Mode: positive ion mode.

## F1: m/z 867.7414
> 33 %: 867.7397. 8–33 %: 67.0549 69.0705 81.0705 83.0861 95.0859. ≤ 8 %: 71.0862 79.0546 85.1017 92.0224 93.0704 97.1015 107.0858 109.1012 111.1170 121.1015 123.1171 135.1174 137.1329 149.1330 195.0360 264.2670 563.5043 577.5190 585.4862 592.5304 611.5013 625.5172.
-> C54H100NaO6+; most likely C54H100O6 as [M+Na]+. No structure assigned. Class: Glycerolipids. Confidence 0.88. It comes off at 18.8 min.
Annotated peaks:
867.7397: precursor
625.5172: C39H70NaO4+
611.5013: C38H68NaO4+
585.4862: C36H66NaO4+
149.1330: C11H17+
137.1329: C10H17+
135.1174: C10H15+
123.1171: C9H15+
121.1015: C9H13+
111.1170: C8H15+
109.1012: C8H13+
107.0858: C8H11+
97.1015: C7H13+
95.0859: C7H11+
93.0704: C7H9+
85.1017: C6H13+
83.0861: C6H11+
81.0705: C6H9+
79.0546: C6H7+
71.0862: C5H11+
69.0705: C5H9+
67.0549: C5H7+

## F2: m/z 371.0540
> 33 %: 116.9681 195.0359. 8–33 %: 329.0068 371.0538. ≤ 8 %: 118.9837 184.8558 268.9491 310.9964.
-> Likely metal adduct ion. Confidence 0.78. It comes off at 18.8 min.

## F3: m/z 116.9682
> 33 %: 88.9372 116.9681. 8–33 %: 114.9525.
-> Likely inorganic or metal-containing ion. Confidence 0.80. It comes off at 18.8 min.

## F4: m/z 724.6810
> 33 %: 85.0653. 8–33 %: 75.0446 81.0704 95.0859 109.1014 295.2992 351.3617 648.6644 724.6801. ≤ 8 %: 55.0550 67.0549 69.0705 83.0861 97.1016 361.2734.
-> Best ion formula, uncertain: C45H90NO5+. Confidence 0.83. It comes off at 18.8 min.
Annotated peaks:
724.6801: precursor
361.2734: C23H37O3+
109.1014: C8H13+
97.1016: C7H13+
95.0859: C7H11+
85.0653: C5H9O+
83.0861: C6H11+
81.0704: C6H9+
75.0446: C3H7O2+
69.0705: C5H9+
67.0549: C5H7+
55.0550: C4H7+

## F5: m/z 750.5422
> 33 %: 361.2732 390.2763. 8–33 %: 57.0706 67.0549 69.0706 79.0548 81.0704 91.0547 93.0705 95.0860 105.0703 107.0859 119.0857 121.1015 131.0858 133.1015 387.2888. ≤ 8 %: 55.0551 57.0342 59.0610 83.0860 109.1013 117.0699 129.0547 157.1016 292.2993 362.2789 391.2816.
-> Ion formula C43H77NO7P+; adduct and structure open. Class: Glycerophospholipids. Confidence 1.00. It comes off at 18.8 min.
Annotated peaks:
390.2763: C24H38O4+•
157.1016: C12H13+
133.1015: C10H13+
131.0858: C10H11+
129.0547: C6H9O3+
121.1015: C9H13+
119.0857: C9H11+
117.0699: C9H9+
109.1013: C8H13+
107.0859: C8H11+
105.0703: C8H9+
95.0860: C7H11+
93.0705: C7H9+
91.0547: C7H7+
83.0860: C6H11+
81.0704: C6H9+
79.0548: C6H7+
69.0706: C5H9+
67.0549: C5H7+
57.0706: C4H9+
57.0342: C3H5O+
55.0551: C4H7+

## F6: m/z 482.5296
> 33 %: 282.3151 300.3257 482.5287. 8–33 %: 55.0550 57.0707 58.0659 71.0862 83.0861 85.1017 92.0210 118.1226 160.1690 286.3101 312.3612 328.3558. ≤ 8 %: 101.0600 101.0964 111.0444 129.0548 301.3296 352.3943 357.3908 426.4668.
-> Ion formula C32H68NO+; adduct and structure open. It comes off at 18.8 min.

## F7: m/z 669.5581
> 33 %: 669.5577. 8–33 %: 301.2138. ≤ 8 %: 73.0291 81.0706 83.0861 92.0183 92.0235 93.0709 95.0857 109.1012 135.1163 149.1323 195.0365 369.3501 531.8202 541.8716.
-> Likely the lipid CE 18:3 (C45H74O2, [M+Na]+). This scan alone may not settle the call. Confidence 0.74. It comes off at 18.8 min.
Annotated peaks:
669.5577: precursor
301.2138: C18H30NaO2+
149.1323: C11H17+
135.1163: C10H15+
109.1012: C8H13+
95.0857: C7H11+
93.0709: C7H9+
83.0861: C6H11+
81.0706: C6H9+
73.0291: C3H5O2+

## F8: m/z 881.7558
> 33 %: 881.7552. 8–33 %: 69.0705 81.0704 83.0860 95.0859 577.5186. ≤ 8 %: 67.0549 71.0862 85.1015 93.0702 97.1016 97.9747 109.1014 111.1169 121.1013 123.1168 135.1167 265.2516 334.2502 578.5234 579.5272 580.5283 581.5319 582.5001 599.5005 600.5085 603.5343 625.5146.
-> C55H102NaO6+; most likely C55H102O6 as [M+Na]+. No structure assigned. Class: Glycerolipids. Confidence 0.87. It comes off at 18.8 min.
Annotated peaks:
881.7552: precursor
599.5005: C37H68NaO4+
582.5001: C37H67NaO3+•
581.5319: C40H69O2+
334.2502: C21H34O3+•
265.2516: C16H34NaO+
135.1167: C10H15+
123.1168: C9H15+
121.1013: C9H13+
111.1169: C8H15+
109.1014: C8H13+
97.1016: C7H13+
95.0859: C7H11+
93.0702: C7H9+
85.1015: C6H13+
83.0860: C6H11+
81.0704: C6H9+
71.0862: C5H11+
69.0705: C5H9+
67.0549: C5H7+

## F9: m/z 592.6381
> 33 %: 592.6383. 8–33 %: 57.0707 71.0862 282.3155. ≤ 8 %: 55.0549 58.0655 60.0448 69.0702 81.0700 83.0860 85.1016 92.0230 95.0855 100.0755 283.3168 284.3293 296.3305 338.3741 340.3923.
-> Best ion formula, uncertain: C40H82NO+. Confidence 0.68. It comes off at 18.8 min.
Annotated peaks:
592.6383: precursor
282.3155: C19H40N+
100.0755: C5H10NO+
95.0855: C7H11+
85.1016: C6H13+
83.0860: C6H11+
81.0700: C6H9+
71.0862: C5H11+
69.0702: C5H9+
60.0448: C2H6NO+
58.0655: C3H8N+
57.0707: C4H9+
55.0549: C4H7+

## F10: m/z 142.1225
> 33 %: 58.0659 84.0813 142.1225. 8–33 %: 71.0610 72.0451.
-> C8H16NO+; most likely C8H15NO as [M+H]+. No structure assigned. Confidence 0.72. It comes off at 18.8 min.
Annotated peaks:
142.1225: precursor
84.0813: C5H10N+
72.0451: C3H6NO+
58.0659: C3H8N+

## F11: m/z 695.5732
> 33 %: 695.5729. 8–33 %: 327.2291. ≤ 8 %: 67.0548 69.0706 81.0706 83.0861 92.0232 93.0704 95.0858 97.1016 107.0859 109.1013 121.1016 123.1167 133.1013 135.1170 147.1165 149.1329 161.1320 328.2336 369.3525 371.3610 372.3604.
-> Best ion formula, uncertain: C47H76NaO2+. Class: Steroids and steroid derivatives. Confidence 0.89. It comes off at 18.8 min.
Annotated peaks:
695.5729: precursor
369.3525: C27H45+
161.1320: C12H17+
149.1329: C11H17+
147.1165: C11H15+
135.1170: C10H15+
133.1013: C10H13+
123.1167: C9H15+
121.1016: C9H13+
109.1013: C8H13+
107.0859: C8H11+
97.1016: C7H13+
95.0858: C7H11+
93.0704: C7H9+
83.0861: C6H11+
81.0706: C6H9+
69.0706: C5H9+
67.0548: C5H7+

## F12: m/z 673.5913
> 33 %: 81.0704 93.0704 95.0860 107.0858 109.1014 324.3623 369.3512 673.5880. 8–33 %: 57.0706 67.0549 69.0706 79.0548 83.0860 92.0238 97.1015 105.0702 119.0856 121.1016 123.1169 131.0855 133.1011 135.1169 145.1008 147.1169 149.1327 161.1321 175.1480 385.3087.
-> Small ions: 149.1327 C11H17+, 147.1169 C11H15+, 135.1169 C10H15+, 133.1011 C10H13+, 131.0855 C10H11+, 123.1169 C9H15+, 121.1016 C9H13+, 119.0856 C9H11+, 109.1014 C8H13+, 107.0858 C8H11+, 105.0702 C8H9+, 97.1015 C7H13+, 95.0860 C7H11+, 93.0704 C7H9+, 83.0860 C6H11+, 81.0704 C6H9+, 79.0548 C6H7+, 69.0706 C5H9+, 67.0549 C5H7+. It comes off at 18.9 min.

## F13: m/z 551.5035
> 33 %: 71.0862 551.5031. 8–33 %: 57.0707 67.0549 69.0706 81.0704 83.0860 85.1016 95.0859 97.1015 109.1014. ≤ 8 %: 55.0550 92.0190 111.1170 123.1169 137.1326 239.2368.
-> Best ion formula, uncertain: C35H67O4+. It comes off at 18.9 min.
Annotated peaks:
551.5031: precursor
239.2368: C16H31O+
137.1326: C10H17+
123.1169: C9H15+
111.1170: C8H15+
109.1014: C8H13+
97.1015: C7H13+
95.0859: C7H11+
85.1016: C6H13+
83.0860: C6H11+
81.0704: C6H9+
71.0862: C5H11+
69.0706: C5H9+
67.0549: C5H7+
57.0707: C4H9+
55.0550: C4H7+

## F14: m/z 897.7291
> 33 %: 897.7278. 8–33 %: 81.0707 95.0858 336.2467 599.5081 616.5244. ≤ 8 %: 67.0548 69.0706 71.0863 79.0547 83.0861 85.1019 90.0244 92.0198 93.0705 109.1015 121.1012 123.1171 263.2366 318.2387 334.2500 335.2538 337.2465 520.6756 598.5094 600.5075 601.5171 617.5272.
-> Ion formula C55H102KO6+; adduct and structure open. Class: Glycerolipids. This ion alone may not settle the call. Confidence 0.98. It comes off at 18.9 min.
Annotated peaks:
897.7278: precursor
336.2467: C24H32O+•
334.2500: C21H34O3+•
263.2366: C18H31O+
123.1171: C9H15+
121.1012: C9H13+
109.1015: C8H13+
95.0858: C7H11+
93.0705: C7H9+
85.1019: C6H13+
83.0861: C6H11+
81.0707: C6H9+
79.0547: C6H7+
71.0863: C5H11+
69.0706: C5H9+
67.0548: C5H7+

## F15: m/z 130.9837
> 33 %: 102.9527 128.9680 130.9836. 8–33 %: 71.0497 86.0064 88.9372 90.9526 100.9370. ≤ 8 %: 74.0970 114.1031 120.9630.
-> Mass differences fit C2H4 to 102.9527, C3H6 to 88.9372. It comes off at 18.9 min.

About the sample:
Sample origin: Homo sapiens
Acquired on: Q-Exactive MS
Study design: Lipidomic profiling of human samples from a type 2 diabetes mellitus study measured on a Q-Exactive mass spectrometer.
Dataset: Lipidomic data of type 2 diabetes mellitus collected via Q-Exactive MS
Keywords: metabolomics
